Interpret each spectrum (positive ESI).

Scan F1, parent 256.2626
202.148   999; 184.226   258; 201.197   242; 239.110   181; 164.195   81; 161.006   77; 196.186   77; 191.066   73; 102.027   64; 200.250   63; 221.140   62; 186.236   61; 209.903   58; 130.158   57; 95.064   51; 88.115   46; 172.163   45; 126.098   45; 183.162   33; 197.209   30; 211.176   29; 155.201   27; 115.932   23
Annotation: Best ion formula, uncertain: C16H34NO+. This scan alone may not settle the call. Retention 20.5 min.

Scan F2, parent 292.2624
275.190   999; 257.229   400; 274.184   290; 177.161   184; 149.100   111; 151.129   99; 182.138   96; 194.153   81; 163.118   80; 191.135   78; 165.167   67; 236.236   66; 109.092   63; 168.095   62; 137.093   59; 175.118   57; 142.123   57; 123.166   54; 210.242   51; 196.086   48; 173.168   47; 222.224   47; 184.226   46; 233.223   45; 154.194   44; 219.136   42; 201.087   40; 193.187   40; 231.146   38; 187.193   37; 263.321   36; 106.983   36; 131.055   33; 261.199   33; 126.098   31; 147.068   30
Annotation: Best ion formula, uncertain: C19H34NO+. Much of the strong signal is not assigned to this ion. Retention 20.5 min.

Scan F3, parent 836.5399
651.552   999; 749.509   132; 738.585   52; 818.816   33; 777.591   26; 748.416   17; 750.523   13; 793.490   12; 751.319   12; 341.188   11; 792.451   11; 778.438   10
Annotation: Composition C46H79NO10P+; not identified further. This scan alone may not settle the call. Confidence 0.98. Retention 20.5 min.
Peak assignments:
m/z 651.552 C40H75O6+
m/z 749.509 C43H74O8P+

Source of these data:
Organism: Mus musculus
Acquired on: LTQ Orbitrap Velos
Preparation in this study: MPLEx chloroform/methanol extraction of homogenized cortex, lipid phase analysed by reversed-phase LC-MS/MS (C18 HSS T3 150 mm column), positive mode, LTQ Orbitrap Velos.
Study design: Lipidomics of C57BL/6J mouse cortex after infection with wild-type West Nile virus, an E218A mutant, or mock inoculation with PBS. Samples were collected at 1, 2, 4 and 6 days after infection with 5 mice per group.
Material: brain cortex
Extract: MPLEx chloroform/methanol, lipid phase
Strain: C57BL/6J
Time: 4 days
Treatment: mock (PBS)
Method: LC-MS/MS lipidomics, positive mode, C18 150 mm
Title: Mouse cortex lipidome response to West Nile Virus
